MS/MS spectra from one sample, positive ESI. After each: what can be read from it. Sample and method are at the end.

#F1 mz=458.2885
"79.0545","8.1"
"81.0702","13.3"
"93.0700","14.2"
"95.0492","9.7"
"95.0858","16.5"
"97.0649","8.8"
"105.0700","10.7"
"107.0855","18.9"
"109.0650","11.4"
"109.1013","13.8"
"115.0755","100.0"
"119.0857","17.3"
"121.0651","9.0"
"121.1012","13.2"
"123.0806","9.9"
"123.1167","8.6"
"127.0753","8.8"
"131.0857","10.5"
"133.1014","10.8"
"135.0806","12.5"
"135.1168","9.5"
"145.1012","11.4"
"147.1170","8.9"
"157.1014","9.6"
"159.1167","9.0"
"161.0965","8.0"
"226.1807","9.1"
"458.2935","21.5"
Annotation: Small ions: 121.1012 C9H13+, 119.0857 C9H11+, 115.0755 C6H11O2+, 109.1013 C8H13+, 107.0855 C8H11+, 95.0858 C7H11+, 93.0700 C7H9+, 81.0702 C6H9+. Tentative formulas, best first: C20H45NO8P+ 0.10. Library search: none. RT = 10.1 min

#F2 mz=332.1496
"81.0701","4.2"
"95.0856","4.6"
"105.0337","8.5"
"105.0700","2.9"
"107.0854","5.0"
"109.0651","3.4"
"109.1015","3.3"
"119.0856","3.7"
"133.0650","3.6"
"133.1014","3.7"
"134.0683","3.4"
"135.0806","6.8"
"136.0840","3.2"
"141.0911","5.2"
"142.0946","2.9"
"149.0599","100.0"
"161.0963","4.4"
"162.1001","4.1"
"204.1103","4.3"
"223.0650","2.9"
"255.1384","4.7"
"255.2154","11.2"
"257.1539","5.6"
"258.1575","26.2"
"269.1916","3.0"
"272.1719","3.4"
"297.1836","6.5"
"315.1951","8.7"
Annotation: Fragments: 149.0599 C9H9O2+, 135.0806 C9H11O+, 105.0337 C7H5O+. Tentative composition C18H22NO5+. (p = 0.78). RT = 9.9 min

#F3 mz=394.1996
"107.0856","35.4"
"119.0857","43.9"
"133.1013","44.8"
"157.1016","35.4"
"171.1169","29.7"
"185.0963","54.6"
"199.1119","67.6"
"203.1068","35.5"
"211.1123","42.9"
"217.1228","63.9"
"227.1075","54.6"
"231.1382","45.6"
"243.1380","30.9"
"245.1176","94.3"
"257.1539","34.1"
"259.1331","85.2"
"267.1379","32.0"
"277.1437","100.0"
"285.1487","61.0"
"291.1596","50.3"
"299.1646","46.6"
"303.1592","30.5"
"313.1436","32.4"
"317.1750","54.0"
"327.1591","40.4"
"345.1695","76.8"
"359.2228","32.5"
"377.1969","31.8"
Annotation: Likely calcium adduct ion: CaC15H34N2O7+. (p = 0.59). RT = 9.9 min

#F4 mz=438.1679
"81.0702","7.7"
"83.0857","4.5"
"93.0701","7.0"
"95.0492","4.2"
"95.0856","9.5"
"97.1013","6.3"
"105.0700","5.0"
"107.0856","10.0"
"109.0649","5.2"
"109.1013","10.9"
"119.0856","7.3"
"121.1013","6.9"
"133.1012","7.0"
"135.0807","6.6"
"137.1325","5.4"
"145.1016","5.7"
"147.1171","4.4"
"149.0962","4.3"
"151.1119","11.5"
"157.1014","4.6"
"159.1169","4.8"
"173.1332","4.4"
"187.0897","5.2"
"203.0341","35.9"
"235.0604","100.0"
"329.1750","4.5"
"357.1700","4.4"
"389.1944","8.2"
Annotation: Small ions: 151.1119 C10H15O+, 133.1012 C10H13+, 119.0856 C9H11+, 109.1013 C8H13+, 107.0856 C8H11+, 95.0856 C7H11+, 93.0701 C7H9+, 81.0702 C6H9+. Tentative formulas, best first: C21H29NO7P+ 0.32. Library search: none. RT = 10.0 min

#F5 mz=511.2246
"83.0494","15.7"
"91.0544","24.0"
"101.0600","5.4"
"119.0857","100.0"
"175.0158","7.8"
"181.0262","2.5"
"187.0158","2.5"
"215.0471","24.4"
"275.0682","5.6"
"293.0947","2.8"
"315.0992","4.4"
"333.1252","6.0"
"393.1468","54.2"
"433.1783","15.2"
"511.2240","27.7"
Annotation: Precursor loses C6H6 to 433.1783. Tentative composition C29H36O6P+. (p = 0.78). RT = 10.1 min.
Possible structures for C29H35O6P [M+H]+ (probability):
  CC(C)(c1ccccc1)c1ccc(OP2(=O)OCC(CO)(CO)CO2)c(C(C)(C)c2ccccc2)c1 (in silico) 10%
  not listed 90%

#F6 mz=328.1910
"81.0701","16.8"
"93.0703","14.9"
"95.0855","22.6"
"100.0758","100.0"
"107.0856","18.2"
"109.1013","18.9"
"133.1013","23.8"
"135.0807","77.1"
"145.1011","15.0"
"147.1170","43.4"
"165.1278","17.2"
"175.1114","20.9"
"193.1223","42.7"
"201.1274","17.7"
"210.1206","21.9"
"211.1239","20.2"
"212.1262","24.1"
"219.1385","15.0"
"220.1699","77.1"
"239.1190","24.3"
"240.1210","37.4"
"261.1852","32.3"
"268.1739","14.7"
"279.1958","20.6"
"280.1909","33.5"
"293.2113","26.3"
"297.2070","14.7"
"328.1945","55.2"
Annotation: Small ions: 165.1278 C11H17O+, 147.1170 C11H15+, 135.0807 C9H11O+, 133.1013 C10H13+, 109.1013 C8H13+, 107.0856 C8H11+, 100.0758 C5H10NO+, 95.0855 C7H11+. Tentative formulas, best first: C20H26NO3+ 0.37. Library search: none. RT = 10.0 min

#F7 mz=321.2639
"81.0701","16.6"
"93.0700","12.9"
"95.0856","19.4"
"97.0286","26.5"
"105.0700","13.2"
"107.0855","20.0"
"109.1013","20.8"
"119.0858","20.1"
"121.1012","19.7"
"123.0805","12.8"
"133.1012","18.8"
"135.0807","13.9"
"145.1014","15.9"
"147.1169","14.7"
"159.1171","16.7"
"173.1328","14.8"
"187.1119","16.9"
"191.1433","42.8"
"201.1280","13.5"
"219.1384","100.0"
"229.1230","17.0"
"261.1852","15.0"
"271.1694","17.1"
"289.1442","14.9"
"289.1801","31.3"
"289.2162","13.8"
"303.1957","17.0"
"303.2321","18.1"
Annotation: The ion is C17H37O5+. A better scan would help confirm this. RT = 9.9 min

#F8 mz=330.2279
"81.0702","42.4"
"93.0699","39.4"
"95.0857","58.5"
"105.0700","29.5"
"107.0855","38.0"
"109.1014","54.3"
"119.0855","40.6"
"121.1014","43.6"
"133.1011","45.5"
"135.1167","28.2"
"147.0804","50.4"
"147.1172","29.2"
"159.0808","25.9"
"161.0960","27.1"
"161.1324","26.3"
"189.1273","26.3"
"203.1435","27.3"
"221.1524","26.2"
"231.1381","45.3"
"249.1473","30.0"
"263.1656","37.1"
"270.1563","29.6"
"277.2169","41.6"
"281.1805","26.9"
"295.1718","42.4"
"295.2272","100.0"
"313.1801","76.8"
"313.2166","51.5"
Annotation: Ion C17H32NO5+, likely [M+NH4]+ of C17H28O5; structure open. A better scan would help confirm this. (p = 0.73). RT = 9.9 min

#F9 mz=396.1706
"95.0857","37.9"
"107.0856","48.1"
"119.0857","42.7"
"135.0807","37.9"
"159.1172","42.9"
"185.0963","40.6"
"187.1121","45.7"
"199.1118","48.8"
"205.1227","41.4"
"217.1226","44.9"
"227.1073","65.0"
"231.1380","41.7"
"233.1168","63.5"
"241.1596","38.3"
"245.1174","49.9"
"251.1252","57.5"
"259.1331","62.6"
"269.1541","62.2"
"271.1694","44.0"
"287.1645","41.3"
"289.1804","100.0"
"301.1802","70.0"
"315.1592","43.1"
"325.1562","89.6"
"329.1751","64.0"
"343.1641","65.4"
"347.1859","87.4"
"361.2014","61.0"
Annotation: Tentative composition C18H32Cl2NO4+. A better scan would help confirm this. (p = 0.89). RT = 9.8 min

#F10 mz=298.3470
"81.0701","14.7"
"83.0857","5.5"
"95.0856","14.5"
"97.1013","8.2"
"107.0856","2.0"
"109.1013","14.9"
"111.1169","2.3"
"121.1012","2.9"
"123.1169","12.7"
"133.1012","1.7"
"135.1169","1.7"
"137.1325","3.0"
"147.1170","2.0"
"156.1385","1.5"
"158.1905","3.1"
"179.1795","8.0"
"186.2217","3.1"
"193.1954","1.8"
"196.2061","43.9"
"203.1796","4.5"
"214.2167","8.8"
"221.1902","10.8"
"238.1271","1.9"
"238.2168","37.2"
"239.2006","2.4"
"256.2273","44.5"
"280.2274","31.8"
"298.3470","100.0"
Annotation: Small ions: 158.1905 C10H24N+, 97.1013 C7H13+, 95.0856 C7H11+, 83.0857 C6H11+, 81.0701 C6H9+. Formula: undetermined. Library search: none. RT = 10.0 min

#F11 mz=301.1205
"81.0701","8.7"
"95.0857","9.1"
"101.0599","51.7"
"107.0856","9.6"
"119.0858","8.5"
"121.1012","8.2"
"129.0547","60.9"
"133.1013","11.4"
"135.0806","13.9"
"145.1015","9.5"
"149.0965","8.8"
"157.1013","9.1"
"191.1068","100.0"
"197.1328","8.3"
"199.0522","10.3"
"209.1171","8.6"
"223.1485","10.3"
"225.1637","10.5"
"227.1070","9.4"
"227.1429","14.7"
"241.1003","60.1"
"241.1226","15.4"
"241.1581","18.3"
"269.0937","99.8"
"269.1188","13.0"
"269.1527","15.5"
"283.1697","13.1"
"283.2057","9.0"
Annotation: Likely calcium adduct ion: CaC12H23NO5+. (p = 0.57). RT = 10.0 min

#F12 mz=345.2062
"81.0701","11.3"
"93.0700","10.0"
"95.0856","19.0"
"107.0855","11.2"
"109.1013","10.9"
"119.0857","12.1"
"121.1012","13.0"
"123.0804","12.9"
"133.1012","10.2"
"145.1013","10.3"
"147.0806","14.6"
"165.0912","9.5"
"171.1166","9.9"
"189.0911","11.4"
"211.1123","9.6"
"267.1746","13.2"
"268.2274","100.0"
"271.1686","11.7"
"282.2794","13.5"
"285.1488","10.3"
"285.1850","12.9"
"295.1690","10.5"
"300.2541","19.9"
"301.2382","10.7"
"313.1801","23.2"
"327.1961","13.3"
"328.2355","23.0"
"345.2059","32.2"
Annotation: Precursor loses H2O to 327.1961, CH4O to 313.1801, C2H4O2 to 285.1850. The ion is C21H29O4+. (p = 0.98). RT = 10.1 min.
Possible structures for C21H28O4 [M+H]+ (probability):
  21-hydroxypregn-4-ene-3,11,20-trione, CC12CCC(=O)C=C1CCC1C2C(=O)CC2(C)C(C(=O)CO)CCC12 31%
  C=C1CCC(C)C(C)(CCC2=CC(=O)OC2)CC=CC=C1C(=O)OC 5%
  not listed 64%

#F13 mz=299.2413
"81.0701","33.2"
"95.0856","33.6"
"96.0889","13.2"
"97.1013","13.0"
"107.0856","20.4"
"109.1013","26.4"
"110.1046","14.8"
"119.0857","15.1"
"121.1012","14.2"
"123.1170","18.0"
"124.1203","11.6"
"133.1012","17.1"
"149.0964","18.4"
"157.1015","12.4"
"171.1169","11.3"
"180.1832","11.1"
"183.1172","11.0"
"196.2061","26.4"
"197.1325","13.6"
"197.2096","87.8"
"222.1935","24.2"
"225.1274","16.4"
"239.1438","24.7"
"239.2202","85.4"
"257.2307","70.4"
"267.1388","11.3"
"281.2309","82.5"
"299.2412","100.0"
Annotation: Precursor loses H2O to 281.2309, C2H2O to 257.2307, C2H4O2 to 239.2202. The ion is C17H32NO3+. What was isolated is the M+1 isotope of that ion. RT = 10.0 min

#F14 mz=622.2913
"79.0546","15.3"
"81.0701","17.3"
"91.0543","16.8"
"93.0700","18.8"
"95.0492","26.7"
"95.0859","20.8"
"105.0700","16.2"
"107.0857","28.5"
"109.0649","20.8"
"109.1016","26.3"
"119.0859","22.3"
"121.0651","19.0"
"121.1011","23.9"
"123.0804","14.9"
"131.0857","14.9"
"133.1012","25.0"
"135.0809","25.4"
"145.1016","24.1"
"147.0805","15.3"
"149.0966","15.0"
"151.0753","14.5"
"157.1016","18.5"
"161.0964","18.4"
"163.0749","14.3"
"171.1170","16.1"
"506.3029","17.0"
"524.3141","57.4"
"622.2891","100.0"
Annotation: Precursor loses H3PO4 to 524.3141. Small ions: 145.1016 C11H13+, 135.0809 C9H11O+, 133.1012 C10H13+, 121.1011 C9H13+, 119.0859 C9H11+, 109.1016 C8H13+, 107.0857 C8H11+, 95.0492 C6H7O+. Formula: undetermined. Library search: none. RT = 10.1 min

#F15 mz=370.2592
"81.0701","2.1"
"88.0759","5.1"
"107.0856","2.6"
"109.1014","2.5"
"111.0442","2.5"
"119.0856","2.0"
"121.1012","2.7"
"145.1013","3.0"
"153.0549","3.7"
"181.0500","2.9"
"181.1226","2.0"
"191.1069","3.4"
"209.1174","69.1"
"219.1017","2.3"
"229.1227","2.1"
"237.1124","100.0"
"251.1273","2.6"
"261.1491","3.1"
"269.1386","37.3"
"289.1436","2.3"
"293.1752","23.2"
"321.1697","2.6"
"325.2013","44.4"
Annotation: Precursor loses C2H7N to 325.2013. Tentative composition C20H36NO5+. (p = 0.58). RT = 10.0 min

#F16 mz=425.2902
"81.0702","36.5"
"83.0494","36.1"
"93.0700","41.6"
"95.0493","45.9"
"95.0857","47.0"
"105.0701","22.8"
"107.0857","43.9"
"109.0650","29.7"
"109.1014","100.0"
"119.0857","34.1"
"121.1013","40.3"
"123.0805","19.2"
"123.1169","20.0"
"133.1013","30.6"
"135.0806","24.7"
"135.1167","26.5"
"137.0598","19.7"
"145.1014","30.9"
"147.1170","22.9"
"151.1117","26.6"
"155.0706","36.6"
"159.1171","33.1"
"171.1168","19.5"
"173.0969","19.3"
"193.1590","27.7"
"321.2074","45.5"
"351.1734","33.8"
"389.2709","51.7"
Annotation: Fragment formulas: 109.1014 C8H13+, 95.0857 C7H11+. Ion C24H41O6+, likely [M+H]+ of C24H40O6; structure open. (p = 0.89). RT = 10.1 min

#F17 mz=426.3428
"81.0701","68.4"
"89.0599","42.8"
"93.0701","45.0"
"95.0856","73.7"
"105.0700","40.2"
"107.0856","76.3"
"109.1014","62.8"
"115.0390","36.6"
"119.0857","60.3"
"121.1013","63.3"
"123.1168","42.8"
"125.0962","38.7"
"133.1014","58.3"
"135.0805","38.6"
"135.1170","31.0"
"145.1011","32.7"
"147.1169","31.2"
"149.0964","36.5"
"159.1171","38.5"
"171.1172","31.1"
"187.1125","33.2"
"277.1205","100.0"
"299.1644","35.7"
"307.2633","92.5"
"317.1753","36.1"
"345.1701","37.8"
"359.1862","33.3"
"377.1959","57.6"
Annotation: Ion C21H48NO7+, likely [M+NH4]+ of C21H44O7; structure open. Likely class: Organooxygen compounds. A better scan would help confirm this. (p = 0.88). RT = 9.9 min.
Possible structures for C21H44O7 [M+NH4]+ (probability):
  CCCCCCCCCOCCOCCOCCOCCOCCOCCO 18%
  not listed 82%

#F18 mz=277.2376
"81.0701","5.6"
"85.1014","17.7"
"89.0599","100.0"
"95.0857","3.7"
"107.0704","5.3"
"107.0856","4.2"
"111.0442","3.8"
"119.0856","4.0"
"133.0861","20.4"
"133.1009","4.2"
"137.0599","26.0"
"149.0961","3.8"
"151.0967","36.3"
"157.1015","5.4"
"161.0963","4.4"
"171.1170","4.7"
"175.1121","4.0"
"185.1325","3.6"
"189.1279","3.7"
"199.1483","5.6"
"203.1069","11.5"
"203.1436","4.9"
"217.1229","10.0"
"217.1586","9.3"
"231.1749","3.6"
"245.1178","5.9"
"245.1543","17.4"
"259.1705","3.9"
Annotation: Tentatively 2-[2-(2-nonoxyethoxy)ethoxy]ethanol, CCCCCCCCCOCCOCCOCCO or a related isomer (C15H32O4, [M+H]+). (p = 0.51). RT = 9.9 min.
Possible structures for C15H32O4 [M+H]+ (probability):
  2-[2-(2-nonoxyethoxy)ethoxy]ethanol, CCCCCCCCCOCCOCCOCCO 25%
  not listed 75%

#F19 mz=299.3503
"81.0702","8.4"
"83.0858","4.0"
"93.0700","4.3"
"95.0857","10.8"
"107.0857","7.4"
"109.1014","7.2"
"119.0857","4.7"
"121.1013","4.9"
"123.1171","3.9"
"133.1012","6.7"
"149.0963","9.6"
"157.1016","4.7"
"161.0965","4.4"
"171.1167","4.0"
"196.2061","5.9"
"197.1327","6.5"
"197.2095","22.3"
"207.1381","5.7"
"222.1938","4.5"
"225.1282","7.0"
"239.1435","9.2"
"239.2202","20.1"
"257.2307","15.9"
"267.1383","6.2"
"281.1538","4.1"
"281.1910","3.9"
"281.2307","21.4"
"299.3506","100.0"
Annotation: Small ions: 95.0857 C7H11+, 93.0700 C7H9+, 83.0858 C6H11+, 81.0702 C6H9+. Formula: undetermined. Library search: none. RT = 10.0 min

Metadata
Source given for the study: Ocean Environmental Samples
MS platform: Q Exactive
This injection: method: Q Exactive
Title: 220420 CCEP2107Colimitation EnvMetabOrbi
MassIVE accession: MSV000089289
